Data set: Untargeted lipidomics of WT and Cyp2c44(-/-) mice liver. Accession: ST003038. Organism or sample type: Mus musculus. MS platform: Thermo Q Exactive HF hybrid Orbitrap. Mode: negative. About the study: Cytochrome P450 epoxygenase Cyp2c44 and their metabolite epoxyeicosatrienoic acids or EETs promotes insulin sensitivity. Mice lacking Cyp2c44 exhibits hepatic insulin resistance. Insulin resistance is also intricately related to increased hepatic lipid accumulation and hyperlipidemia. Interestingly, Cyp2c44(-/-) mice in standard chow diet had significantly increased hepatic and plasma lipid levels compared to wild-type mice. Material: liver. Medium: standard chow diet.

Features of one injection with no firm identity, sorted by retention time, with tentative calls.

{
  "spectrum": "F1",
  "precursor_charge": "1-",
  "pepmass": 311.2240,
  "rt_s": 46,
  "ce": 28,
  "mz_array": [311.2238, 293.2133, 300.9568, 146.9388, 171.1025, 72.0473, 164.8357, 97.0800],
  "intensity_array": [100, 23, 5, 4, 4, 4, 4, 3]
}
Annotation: Ion C18H31O4-, likely [M-H]- of C18H32O4; structure open. Class: Fatty Acyls.
Peaks: 311.2238 C18H31O4- (precursor) | 293.2133 C18H29O3- (H2O lost) | 171.1025 C9H15O3- (C9H16O lost)

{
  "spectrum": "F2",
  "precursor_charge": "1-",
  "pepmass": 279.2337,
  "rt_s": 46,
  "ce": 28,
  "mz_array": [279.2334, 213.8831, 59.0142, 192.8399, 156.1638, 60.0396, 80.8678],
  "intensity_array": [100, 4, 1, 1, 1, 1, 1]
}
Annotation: Ion formula probably C18H31O2-. This scan alone may not settle the call.

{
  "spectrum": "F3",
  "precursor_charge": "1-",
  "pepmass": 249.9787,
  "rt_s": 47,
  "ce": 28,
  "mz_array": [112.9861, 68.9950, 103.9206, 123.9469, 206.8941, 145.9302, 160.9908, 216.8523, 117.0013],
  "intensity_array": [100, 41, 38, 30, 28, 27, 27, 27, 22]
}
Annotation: Reads as inorganic or metal-containing ion.

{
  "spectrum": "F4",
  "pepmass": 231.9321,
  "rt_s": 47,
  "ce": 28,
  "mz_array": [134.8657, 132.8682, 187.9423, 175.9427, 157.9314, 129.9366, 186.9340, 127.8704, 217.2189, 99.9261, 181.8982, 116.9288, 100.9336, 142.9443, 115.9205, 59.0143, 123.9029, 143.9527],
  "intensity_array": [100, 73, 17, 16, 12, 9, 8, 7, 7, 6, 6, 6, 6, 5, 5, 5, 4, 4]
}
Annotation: Reads as inorganic or metal-containing ion.

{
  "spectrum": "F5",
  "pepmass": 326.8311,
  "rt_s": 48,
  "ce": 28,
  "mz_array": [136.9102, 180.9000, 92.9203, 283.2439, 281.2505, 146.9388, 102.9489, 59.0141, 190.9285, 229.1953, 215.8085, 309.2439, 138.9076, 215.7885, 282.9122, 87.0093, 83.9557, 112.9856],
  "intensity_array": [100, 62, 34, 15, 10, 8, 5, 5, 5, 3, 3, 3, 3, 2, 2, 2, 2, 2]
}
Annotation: Reads as inorganic or metal-containing ion. The spectrum may be mixed.

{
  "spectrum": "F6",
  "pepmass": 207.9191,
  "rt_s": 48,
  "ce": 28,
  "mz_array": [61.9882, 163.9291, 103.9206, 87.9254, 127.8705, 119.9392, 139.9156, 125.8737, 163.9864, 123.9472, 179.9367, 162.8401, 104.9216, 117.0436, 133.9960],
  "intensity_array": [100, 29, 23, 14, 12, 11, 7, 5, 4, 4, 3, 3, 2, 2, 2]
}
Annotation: Reads as inorganic or metal-containing ion.

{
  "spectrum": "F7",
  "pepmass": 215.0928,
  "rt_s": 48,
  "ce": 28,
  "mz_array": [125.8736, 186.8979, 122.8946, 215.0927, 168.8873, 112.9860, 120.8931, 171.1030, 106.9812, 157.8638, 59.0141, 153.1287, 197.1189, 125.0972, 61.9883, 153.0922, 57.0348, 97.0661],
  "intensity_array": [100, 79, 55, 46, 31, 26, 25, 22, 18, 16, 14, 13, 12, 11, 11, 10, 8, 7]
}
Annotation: Ion formula probably C10H15O5-. This spectrum alone may not be enough to confirm it. The spectrum may be mixed.

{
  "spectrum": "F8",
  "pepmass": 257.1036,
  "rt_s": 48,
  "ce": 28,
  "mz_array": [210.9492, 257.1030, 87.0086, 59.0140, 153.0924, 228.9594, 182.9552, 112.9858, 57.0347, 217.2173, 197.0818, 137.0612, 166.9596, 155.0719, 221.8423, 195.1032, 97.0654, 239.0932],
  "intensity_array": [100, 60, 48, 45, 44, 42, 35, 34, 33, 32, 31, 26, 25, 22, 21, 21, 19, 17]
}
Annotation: Ion formula probably C12H17O6-. This spectrum alone may not be enough to confirm it. The spectrum may be mixed.

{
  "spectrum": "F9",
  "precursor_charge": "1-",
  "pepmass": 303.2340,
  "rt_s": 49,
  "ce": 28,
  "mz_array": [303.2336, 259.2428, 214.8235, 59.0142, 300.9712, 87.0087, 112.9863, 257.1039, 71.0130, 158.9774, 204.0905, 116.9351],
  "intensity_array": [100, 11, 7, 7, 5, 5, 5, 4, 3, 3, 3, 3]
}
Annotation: Ion formula probably C20H31O2-. This scan alone may not settle the call.

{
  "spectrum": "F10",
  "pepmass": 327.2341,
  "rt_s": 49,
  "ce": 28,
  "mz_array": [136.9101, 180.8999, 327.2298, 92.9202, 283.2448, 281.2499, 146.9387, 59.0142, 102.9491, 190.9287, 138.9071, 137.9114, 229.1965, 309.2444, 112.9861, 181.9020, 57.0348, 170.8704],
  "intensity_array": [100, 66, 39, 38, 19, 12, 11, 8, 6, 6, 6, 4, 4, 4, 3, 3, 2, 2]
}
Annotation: Ion formula probably C22H31O2-. Much of the strong signal is not assigned to this ion. The spectrum may be mixed.

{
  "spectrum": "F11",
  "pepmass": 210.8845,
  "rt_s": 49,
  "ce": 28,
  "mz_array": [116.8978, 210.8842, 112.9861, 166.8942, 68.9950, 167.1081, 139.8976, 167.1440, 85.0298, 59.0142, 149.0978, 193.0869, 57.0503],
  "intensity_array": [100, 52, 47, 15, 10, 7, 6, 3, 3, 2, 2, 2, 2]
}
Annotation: Reads as inorganic or metal-containing ion.

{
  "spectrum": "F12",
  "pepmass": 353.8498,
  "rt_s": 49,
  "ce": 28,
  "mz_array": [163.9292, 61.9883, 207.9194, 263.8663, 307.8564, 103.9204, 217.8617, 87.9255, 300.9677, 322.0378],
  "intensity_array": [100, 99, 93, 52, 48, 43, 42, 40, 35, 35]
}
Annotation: Reads as inorganic or metal-containing ion.

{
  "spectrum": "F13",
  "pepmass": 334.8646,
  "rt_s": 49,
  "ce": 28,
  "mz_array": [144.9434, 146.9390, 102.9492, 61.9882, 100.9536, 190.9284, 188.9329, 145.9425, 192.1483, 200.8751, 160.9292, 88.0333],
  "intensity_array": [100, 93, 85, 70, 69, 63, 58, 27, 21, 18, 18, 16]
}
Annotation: Reads as inorganic or metal-containing ion.

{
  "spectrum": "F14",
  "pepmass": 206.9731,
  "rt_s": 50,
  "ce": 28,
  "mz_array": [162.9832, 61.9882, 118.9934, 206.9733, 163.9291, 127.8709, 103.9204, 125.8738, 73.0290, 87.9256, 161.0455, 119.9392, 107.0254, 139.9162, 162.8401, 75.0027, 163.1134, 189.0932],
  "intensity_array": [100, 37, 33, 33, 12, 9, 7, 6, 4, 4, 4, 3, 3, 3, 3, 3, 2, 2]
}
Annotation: Reads as inorganic or metal-containing ion.

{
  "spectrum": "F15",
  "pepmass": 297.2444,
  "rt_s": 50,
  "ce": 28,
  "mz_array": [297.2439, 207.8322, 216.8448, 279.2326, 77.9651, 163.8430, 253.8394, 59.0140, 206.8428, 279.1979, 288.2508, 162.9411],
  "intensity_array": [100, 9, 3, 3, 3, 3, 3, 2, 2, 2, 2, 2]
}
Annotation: Ion formula probably C18H33O3-.

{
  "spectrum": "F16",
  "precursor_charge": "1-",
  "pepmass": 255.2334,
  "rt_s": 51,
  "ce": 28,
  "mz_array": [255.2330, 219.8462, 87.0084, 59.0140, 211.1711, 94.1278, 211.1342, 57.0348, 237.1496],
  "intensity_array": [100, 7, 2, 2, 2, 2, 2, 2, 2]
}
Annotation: Ion C16H31O2-, likely [M-H]- of C16H32O2; structure open.

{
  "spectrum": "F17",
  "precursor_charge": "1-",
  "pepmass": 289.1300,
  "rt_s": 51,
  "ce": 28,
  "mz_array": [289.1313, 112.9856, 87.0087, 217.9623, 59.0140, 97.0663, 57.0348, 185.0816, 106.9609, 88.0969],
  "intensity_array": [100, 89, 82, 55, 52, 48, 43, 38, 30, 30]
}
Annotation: Ion formula probably C13H21O7-. This scan alone may not settle the call.
Peaks: 289.1313 C13H21O7- (precursor) | 185.0816 C9H13O4- (C4H8O3 lost) | 97.0663 C6H9O- (C7H12O6 lost) | 87.0087 C3H3O3- | 59.0140 C2H3O2- | 57.0348 C3H5O-

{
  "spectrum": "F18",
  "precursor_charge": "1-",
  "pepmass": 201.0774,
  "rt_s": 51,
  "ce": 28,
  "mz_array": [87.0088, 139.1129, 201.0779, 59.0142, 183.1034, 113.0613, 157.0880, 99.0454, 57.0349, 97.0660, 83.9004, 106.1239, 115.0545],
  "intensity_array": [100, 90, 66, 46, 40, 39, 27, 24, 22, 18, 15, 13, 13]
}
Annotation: Ion formula probably C9H13O5-. This spectrum alone may not be enough to confirm it. The spectrum may be mixed.
Peaks: 201.0779 C9H13O5- (precursor) | 157.0880 C8H13O3- (CO2 lost) | 113.0613 C6H9O2- (C3H4O3 lost) | 99.0454 C5H7O2- (C4H6O3 lost) | 97.0660 C6H9O- (C3H4O4 lost) | 87.0088 C3H3O3- (C6H10O2 lost) | 59.0142 C2H3O2- (C7H10O3 lost) | 57.0349 C3H5O- (C6H8O4 lost)

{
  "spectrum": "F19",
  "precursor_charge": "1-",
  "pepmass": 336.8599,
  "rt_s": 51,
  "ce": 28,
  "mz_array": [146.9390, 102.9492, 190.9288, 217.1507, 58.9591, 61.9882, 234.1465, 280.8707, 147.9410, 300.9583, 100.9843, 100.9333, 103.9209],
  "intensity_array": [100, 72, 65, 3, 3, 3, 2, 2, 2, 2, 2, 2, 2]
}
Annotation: Reads as inorganic or metal-containing ion.

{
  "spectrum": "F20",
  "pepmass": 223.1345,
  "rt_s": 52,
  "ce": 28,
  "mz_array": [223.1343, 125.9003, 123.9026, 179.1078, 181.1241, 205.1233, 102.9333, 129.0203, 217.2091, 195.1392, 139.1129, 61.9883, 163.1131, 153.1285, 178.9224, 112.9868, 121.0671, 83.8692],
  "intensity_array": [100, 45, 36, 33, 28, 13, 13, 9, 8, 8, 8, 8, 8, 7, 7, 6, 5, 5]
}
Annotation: Ion formula C13H19O3-; adduct and structure open.

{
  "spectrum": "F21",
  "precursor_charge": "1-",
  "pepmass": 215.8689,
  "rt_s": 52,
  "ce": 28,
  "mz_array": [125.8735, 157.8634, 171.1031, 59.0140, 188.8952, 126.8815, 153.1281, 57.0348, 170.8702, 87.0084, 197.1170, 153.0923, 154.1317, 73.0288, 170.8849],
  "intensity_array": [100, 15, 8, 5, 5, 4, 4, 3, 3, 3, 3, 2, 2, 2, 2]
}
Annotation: No confident match or formula.

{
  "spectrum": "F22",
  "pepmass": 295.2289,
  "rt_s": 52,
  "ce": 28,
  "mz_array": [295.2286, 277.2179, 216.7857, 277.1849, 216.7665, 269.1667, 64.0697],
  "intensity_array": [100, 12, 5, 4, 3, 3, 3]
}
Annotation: Ion formula probably C18H31O3-.

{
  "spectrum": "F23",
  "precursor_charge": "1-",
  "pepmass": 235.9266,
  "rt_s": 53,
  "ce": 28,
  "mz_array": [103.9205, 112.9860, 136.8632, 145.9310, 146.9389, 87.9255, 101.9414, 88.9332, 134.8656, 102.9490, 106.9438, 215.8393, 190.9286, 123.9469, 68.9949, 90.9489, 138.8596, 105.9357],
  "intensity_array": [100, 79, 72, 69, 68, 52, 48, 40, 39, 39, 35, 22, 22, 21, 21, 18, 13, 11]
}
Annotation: Reads as inorganic or metal-containing ion.

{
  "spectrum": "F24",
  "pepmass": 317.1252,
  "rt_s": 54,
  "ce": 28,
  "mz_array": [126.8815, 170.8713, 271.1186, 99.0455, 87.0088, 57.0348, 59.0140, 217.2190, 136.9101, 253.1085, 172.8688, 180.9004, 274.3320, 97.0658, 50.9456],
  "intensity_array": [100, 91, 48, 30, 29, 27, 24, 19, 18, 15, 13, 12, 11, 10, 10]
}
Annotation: Ion formula C14H21O8-; adduct and structure open. This scan alone may not settle the call. Much of the strong signal is not assigned to this ion. The spectrum may be mixed.

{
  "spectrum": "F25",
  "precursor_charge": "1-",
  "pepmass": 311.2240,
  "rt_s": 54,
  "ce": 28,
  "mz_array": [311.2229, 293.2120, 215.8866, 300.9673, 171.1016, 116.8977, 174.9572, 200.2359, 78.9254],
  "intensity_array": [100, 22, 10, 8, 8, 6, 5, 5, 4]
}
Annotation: Ion C18H31O4-, likely [M-H]- of C18H32O4; structure open.
